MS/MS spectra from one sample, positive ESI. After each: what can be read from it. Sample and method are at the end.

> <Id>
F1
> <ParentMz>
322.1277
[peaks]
160.076 999 = C10H10NO+
322.128 879 = C16H20NO6+ (precursor)
132.081 135 = C9H10N+
161.080 83
130.065 75 = C9H8N+
97.029 59 = C5H5O2+
131.072 37
142.065 37
224.000 37
END
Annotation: Ion C16H20NO6+, likely [M+H]+ of C16H19NO6; structure open. (p = 0.79). Retention 0.8 min.

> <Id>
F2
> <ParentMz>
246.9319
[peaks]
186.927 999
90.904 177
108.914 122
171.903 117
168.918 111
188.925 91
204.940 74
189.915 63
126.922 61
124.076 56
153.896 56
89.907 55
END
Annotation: Likely inorganic or metal-containing ion. (p = 0.80). Retention 0.6 min.

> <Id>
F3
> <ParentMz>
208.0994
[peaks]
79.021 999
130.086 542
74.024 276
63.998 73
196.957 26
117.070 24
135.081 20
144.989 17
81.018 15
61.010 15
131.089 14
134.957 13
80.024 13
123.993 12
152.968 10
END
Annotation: Formula candidates: C8H18NO3S+ 0.88. The first would be C8H17NO3S as [M+H]+. Assuming C8H18NO3S+: fragment formulas: 130.086 C6H12NO2+, 79.021 C2H7OS+, 74.024 C2H4NO2+. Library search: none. Retention 0.6 min.

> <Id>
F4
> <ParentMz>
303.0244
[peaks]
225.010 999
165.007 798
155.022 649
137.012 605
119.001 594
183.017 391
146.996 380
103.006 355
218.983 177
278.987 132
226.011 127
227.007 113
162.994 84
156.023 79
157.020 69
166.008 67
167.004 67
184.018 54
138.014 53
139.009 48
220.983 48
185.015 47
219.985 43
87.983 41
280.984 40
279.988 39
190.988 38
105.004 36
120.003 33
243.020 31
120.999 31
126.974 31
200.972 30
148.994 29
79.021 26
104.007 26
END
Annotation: No formula scored well. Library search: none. Retention 0.4 min.

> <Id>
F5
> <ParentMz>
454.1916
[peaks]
172.097 999 = C8H14NO3+
130.087 904 = C6H12NO2+
116.035 744 = C4H6NO3+
208.097 320 = C11H14NO3+
85.029 232 = C4H5O2+
256.119 185 = C12H18NO5+
74.025 152 = C2H4NO2+
292.141 143 = C12H22NO7+
88.040 73 = C3H6NO2+
145.051 69 = C6H9O4+
135.080 68 = C9H11O+
97.029 57 = C5H5O2+
173.098 57
70.028 53 = C3H4NO+
196.109 50
107.084 45 = C8H11+
END
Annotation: Tentative composition C18H32NO12+. (p = 0.51). Retention 1.7 min.

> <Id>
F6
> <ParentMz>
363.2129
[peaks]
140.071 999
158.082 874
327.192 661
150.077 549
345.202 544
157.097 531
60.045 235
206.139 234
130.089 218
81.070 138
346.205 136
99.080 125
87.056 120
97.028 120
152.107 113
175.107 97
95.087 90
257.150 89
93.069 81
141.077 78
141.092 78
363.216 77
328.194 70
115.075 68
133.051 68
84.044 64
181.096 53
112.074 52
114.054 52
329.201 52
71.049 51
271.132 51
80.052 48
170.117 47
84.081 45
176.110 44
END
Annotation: Neutral losses: H2O to 345.202, 2 H2O to 327.192. Formula candidates: C16H31N2O7+ 0.62; C17H27N6O3+ 0.16. The first would be C16H30N2O7 as [M+H]+. Assuming C16H31N2O7+: peaks explained: 345.202 C16H29N2O6+, 327.192 C16H27N2O5+, 257.150 C12H21N2O4+, 206.139 C9H20NO4+, 181.096 C9H13N2O2+, 175.107 C7H15N2O3+, 170.117 C9H16NO2+, 158.082 C7H12NO3+, 157.097 C7H13N2O2+, 152.107 C9H14NO+, 150.077 C5H12NO4+, 141.092 C8H13O2+, 140.071 C7H10NO2+, 115.075 C6H11O2+, 114.054 C5H8NO2+, 112.074 C6H10NO+, 99.080 C6H11O+, 97.028 C5H5O2+, 95.087 C7H11+, 93.069 C7H9+, 87.056 C3H7N2O+, 84.081 C5H10N+, 84.044 C4H6NO+, 81.070 C6H9+, 71.049 C4H7O+, 60.045 C2H6NO+. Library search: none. Retention 3.8 min.

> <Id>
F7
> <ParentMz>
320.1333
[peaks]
133.050 999 = C5H9O4+
142.087 312 = C7H12NO2+
246.062 252 = C9H12NO7+ loss of C4H10O
161.045 245 = C6H9O5+
200.057 115
302.126 72 = C13H20NO7+ loss of H2O
74.024 66 = C2H4NO2+
115.039 57 = C5H7O3+
264.074 42
96.081 38
162.048 37
86.024 36
73.029 34
87.045 31
320.134 28 = C13H22NO8+ (precursor)
134.055 28
83.013 22
END
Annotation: Tentative composition C13H22NO8+. (p = 0.58). Retention 1.8 min.

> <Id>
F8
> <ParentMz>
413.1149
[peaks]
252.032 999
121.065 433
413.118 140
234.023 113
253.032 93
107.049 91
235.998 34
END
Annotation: Formula candidates: C21H21N2O5S+ 0.18. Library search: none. Retention 3.2 min.

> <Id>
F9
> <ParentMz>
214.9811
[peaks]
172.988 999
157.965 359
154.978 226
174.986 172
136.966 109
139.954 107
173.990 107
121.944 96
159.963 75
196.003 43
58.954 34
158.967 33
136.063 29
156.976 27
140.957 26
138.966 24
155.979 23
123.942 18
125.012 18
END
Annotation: Likely inorganic or metal-containing ion. (p = 0.80). Retention 0.5 min.

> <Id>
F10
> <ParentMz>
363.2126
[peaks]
132.066 999 = C5H10NO3+
176.093 877 = C7H14NO4+
363.214 778 = C16H31N2O7+ (precursor)
272.113 634
97.029 537 = C5H5O2+
106.050 358 = C3H8NO3+
152.108 337 = C9H14NO+
248.114 336 = C10H18NO6+
158.082 286 = C7H12NO3+
60.045 260 = C2H6NO+
96.044 245 = C5H6NO+
114.055 212 = C5H8NO2+
202.071 193 = C8H12NO5+
88.040 146 = C3H6NO2+
84.047 135
184.061 121 = C8H10NO4+
307.150 115 = C12H23N2O7+ loss of C4H8
273.116 113
86.060 111 = C4H8NO+
140.071 103 = C7H10NO2+
178.073 98
327.191 97 = C16H27N2O5+ loss of 2 H2O
150.078 89
84.082 86 = C5H10N+
122.097 86 = C8H12N+
345.200 84 = C16H29N2O6+ loss of H2O
134.097 81 = C9H12N+
188.126 80 = C9H18NO3+
254.100 78
159.085 70
309.179 64 = C16H25N2O4+ loss of 3 H2O
133.072 59
271.131 58
255.109 52
206.138 50 = C9H20NO4+
71.049 49 = C4H7O+
END
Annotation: Tentative composition C16H31N2O7+. (p = 0.56). Retention 2.9 min.

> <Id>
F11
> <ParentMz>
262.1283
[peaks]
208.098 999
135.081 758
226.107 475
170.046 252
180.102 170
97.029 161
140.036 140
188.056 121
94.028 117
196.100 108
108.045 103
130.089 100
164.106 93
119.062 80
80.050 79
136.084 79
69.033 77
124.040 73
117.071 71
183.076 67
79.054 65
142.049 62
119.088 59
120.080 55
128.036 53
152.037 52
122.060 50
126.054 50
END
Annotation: Neutral losses: 2 H2O to 226.107, 3 H2O to 208.098. Formula candidates: C11H20NO6+ 0.67. The first would be C11H19NO6 as [M+H]+. Assuming C11H20NO6+: fragments: 226.107 C11H16NO4+, 208.098 C11H14NO3+, 188.056 C7H10NO5+, 180.102 C10H14NO2+, 164.106 C10H14NO+, 142.049 C6H8NO3+, 135.081 C9H11O+, 128.036 C5H6NO3+, 126.054 C6H8NO2+, 124.040 C6H6NO2+, 122.060 C7H8NO+, 120.080 C8H10N+, 117.071 C9H9+, 108.045 C6H6NO+, 97.029 C5H5O2+, 94.028 C5H4NO+, 80.050 C5H6N+, 79.054 C6H7+, 69.033 C4H5O+. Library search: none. Retention 0.7 min.

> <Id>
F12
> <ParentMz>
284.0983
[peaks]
152.057 999 = C5H6N5O+
153.041 152 = C5H5N4O2+
135.030 110
110.035 49 = C4H4N3O+
END
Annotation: [M+H]+ of C10H13N5O5; a weak lead is Guanosine, Nc1nc2c(ncn2C2OC(CO)C(O)C2O)c(=O)[nH]1 or something close to it. (p = 0.61). Retention 0.7 min.
Possible structures for C10H13N5O5 [M+H]+ (probability): 13% Guanosine, Nc1nc2c(ncn2C2OC(CO)C(O)C2O)c(=O)[nH]1 | 5% Crotonoside, Nc1nc(O)nc2c1ncn2C1OC(CO)C(O)C1O | 82% something else

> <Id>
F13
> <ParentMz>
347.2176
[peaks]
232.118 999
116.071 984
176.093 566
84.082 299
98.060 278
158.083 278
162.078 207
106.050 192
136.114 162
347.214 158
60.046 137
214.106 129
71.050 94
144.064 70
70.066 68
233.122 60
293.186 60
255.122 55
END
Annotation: Formula candidates: C16H31N2O6+ 0.57. The first would be C16H30N2O6 as [M+H]+. Assuming C16H31N2O6+: peaks explained: 293.186 C16H25N2O3+, 255.122 C13H19O5+, 232.118 C10H18NO5+, 214.106 C10H16NO4+, 176.093 C7H14NO4+, 144.064 C6H10NO3+, 116.071 C5H10NO2+, 106.050 C3H8NO3+, 98.060 C5H8NO+, 84.082 C5H10N+, 71.050 C4H7O+, 70.066 C4H8N+, 60.046 C2H6NO+. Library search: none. Retention 3.2 min.

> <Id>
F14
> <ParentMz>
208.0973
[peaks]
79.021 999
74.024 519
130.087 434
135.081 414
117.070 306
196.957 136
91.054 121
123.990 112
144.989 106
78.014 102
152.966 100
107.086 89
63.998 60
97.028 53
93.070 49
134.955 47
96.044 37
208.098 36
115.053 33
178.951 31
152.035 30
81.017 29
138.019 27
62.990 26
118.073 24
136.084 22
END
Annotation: By mass alone: 117.070 C9H9+, 107.086 C8H11+, 91.054 C7H7+, 74.024 C2H4NO2+. No formula scored well. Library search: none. Retention 0.7 min.

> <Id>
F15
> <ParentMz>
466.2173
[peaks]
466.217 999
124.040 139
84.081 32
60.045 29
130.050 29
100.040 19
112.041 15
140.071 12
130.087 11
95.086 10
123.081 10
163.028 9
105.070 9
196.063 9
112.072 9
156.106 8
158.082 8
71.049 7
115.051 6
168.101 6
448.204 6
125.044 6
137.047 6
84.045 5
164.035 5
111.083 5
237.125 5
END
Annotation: By mass alone: 123.081 C8H11O+, 105.070 C8H9+, 100.040 C4H6NO2+, 95.086 C7H11+, 84.081 C5H10N+, 60.045 C2H6NO+. No formula scored well. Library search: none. Retention 3.7 min.

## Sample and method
Source: Streptomyces coelicolor
Mass spectrometer: ESI-qQTOF Impact II
Sample: medium: A1 medium; method: positive mode LC-MS/MS; strain: M1146-epn/tmc; extract: ethyl acetate crude extract; genotype: heterologous expression of epn/tmc cluster
Project: Streptomyces sp. BRA-346 HeterologousExpression
Tags: Marine Bacteria, Heterologous Expression, Epoxyketone peptides, Proteasome inhibitors, Metabolomics, NP3_MS_Workflow
MassIVE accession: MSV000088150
